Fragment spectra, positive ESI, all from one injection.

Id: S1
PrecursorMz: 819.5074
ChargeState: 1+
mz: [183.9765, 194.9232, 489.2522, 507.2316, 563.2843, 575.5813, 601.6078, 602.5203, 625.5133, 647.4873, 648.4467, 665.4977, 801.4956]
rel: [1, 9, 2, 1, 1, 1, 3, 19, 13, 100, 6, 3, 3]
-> Ion formula probably C44H77NaO10P+. Another ion of the same compound would help confirm this. (p = 0.69). Retention 2676 s.

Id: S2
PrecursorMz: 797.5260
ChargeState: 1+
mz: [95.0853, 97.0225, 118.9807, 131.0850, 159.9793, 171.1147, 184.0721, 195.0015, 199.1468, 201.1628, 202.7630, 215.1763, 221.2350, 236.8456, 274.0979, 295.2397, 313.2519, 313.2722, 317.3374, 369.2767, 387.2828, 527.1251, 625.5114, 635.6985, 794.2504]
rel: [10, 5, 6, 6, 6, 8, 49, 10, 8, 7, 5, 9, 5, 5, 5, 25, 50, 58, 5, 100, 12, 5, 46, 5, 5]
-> Low-mass fragments fit 131.0850 C10H11+, 95.0853 C7H11+. Retention 2680 s.

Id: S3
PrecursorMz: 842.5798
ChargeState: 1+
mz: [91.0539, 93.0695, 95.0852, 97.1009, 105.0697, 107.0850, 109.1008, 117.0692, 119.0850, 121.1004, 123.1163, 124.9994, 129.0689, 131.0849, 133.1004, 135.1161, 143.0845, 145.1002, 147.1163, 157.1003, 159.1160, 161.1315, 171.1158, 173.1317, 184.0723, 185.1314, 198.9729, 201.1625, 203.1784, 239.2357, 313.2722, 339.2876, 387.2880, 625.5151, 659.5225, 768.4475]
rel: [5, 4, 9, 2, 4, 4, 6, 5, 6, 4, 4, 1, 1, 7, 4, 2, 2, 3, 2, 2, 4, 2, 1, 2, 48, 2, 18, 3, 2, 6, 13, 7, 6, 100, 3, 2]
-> Low-mass fragments fit 131.0849 C10H11+, 119.0850 C9H11+, 109.1008 C8H13+, 95.0852 C7H11+, 91.0539 C7H7+. Retention 2685 s.

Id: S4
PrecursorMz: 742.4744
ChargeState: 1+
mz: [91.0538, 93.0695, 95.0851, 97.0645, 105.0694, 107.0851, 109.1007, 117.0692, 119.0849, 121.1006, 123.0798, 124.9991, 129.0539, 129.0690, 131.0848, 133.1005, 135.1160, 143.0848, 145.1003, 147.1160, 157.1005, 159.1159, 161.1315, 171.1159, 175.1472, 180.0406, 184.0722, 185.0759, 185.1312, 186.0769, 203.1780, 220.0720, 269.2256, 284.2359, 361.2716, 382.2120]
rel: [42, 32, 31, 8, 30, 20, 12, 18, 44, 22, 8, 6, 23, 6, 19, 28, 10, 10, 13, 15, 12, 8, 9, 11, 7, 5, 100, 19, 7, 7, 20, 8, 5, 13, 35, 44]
assignment: ["C7H7+", "C7H9+", "C7H11+", "C6H9O+", "C8H9+", "C8H11+", "C8H13+", "C9H9+", "C9H11+", "C9H13+", "C8H11O+", "C2H6O4P+", "C6H9O3+", "C10H9+", "C10H11+", "C10H13+", "C10H15+", "C11H11+", "C11H13+", "C11H15+", "C12H13+", "C12H15+", "C12H17+", "C13H15+", "C13H19+", "C5H11NO4P+", "C5H15NO4P+", null, "C14H17+", null, "C15H23+", "C8H15NO4P+", "C20H29+", "C20H30N+", "C23H37O3+", "C20H33NO4P+"]
-> Ion formula probably C43H69NO7P+. (p = 0.51). Retention 2691 s.

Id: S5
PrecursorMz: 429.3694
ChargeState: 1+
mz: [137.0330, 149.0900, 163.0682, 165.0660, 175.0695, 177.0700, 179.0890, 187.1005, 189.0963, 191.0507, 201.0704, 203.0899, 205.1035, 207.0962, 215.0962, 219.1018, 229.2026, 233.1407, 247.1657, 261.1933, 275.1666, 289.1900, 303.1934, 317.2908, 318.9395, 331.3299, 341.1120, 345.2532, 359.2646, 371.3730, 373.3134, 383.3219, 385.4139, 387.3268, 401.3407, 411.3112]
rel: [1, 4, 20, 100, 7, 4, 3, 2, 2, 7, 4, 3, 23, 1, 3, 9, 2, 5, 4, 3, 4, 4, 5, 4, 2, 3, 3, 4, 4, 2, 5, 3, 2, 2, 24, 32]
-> Ion formula C29H49O2+; adduct and structure open. A better scan would help confirm this. Some main peaks are unassigned, so the spectrum may be mixed. Retention 2694 s.

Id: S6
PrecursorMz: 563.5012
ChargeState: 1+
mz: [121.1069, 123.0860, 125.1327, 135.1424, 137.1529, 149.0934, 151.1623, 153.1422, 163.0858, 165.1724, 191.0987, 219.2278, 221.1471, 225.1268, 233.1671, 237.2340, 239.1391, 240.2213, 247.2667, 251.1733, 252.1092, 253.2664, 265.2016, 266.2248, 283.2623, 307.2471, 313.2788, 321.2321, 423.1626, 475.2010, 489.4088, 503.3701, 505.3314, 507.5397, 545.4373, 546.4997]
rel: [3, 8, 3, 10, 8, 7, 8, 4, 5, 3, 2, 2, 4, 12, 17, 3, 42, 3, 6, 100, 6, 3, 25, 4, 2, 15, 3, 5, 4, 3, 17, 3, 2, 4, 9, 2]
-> Ion formula C36H67O4+; adduct and structure open. A better scan would help confirm this. Some main peaks are unassigned, so the spectrum may be mixed. Retention 2705 s.

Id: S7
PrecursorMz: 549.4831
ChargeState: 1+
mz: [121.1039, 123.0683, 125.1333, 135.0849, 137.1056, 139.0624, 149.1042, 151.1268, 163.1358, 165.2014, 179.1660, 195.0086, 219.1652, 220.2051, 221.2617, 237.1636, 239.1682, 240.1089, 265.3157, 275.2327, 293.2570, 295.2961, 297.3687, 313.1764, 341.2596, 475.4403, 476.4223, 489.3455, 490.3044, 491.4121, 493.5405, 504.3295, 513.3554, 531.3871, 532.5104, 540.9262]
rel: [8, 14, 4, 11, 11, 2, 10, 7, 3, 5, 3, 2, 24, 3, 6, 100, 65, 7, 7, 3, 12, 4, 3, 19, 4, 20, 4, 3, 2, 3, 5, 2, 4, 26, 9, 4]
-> Ion formula C35H65O4+; adduct and structure open. A better scan would help confirm this. Retention 2710 s.

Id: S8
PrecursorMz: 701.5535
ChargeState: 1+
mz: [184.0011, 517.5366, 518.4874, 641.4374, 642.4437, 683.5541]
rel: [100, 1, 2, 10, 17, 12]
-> Ion formula probably C39H78N2O6P+. Another ion of the same compound would help confirm this. Retention 2713 s.

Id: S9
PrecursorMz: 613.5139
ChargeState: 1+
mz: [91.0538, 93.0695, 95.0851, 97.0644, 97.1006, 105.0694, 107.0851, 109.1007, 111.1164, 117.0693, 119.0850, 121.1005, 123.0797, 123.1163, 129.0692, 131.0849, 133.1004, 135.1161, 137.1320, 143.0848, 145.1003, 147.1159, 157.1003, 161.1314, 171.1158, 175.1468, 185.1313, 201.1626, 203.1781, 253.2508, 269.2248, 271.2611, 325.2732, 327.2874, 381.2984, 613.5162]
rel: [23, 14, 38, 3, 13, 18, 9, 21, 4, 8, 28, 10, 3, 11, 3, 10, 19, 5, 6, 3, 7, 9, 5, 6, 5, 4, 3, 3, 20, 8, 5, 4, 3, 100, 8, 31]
assignment: ["C7H7+", "C7H9+", "C7H11+", null, "C7H13+", "C8H9+", "C8H11+", "C8H13+", "C8H15+", "C9H9+", "C9H11+", "C9H13+", null, "C9H15+", null, "C10H11+", "C10H13+", "C10H15+", "C10H17+", null, "C11H13+", "C11H15+", "C12H13+", "C12H17+", "C13H15+", "C13H19+", null, null, "C15H23+", "C17H33O+", "C20H29+", null, null, "C20H39O3+", "C23H41O4+", "C40H69O4+ precursor"]
-> Ion formula probably C40H69O4+. Retention 2716 s.

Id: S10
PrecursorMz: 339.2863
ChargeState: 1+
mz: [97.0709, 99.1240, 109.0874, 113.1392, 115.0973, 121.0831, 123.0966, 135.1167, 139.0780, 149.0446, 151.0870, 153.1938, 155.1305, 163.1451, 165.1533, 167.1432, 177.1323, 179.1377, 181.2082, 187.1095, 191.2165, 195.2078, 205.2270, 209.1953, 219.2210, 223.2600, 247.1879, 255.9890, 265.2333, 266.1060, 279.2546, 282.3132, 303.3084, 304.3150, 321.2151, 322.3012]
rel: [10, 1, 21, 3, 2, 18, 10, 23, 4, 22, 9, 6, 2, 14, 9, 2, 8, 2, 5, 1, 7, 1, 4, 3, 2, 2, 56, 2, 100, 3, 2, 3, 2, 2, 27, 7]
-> Ion formula C21H39O3+; adduct and structure open. A better scan would help confirm this. Some main peaks are unassigned, so the spectrum may be mixed. Retention 2718 s.

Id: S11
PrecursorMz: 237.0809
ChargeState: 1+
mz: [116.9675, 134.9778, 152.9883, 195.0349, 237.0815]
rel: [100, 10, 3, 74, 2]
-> Reads as calcium adduct ion (CaC8H21O3S+). (p = 0.93). Retention 2726 s.

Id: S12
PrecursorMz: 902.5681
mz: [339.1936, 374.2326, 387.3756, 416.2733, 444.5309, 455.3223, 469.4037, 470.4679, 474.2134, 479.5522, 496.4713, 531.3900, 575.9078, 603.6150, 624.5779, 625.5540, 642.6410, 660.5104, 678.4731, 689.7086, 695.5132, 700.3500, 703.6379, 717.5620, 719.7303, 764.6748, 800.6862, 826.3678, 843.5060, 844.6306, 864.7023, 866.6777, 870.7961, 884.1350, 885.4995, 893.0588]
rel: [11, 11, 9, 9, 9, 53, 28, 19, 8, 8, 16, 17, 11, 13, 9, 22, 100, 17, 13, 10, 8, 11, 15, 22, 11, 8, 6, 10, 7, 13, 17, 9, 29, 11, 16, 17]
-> Ion formula probably C47H85NO13P+. Another ion of the same compound would help confirm this. Retention 2731 s.

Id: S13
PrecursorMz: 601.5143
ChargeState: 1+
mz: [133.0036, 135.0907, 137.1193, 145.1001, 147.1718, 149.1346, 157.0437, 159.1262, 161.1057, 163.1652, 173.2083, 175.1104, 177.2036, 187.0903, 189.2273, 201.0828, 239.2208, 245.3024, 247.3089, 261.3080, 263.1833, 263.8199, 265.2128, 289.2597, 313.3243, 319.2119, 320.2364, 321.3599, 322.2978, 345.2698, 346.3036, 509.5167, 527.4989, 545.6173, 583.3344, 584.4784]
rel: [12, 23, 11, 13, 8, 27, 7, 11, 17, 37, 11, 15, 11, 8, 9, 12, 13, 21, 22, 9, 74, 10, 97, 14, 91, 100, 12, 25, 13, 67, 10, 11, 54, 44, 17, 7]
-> Ion formula probably C39H69O4+. A better scan would help confirm this. Some main peaks are unassigned, so the spectrum may be mixed. Retention 2733 s.

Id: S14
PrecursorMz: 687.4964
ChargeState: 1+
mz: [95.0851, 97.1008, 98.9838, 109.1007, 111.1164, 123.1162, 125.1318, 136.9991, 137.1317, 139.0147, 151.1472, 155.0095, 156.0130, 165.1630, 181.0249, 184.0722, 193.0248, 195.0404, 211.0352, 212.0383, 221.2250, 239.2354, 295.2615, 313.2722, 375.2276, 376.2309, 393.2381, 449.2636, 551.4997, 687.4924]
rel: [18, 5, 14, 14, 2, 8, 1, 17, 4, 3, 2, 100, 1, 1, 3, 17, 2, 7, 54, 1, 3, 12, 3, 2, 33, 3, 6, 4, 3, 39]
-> Low-mass fragments fit 123.1162 C9H15+, 109.1007 C8H13+, 97.1008 C7H13+, 95.0851 C7H11+. Tentative formulas, best first: C36H72NaO10+ 0.09. Retention 2740 s.

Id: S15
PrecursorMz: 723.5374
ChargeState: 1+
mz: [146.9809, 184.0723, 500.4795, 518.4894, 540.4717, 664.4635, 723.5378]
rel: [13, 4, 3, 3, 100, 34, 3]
assignment: ["C2H5NaO4P+", null, null, null, "C34H63NNaO2+ (loss of C5H14NO4P)", "C36H68NNaO6P+ (loss of C3H9N)", "C39H77N2NaO6P+ precursor"]
-> A weak lead: SM 34:2;O2, C39H77N2O6P, [M+Na]+. (p = 0.54). Retention 2744 s.

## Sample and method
Organism or sample type: Mus musculus
Study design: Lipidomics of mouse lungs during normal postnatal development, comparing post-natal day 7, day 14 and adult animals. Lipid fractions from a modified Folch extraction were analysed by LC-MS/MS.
Sample metadata: material: lung; method: LC-MS/MS lipidomics, HSS T3 column, Velos Orbitrap, positive mode; strain: C57BL/6J
Project: Lipidomics reveals dramatic lipid compositional changes in the maturing postnatal lung
Keywords: lipidomics, metabolomics, lung, development, proteomics
MassIVE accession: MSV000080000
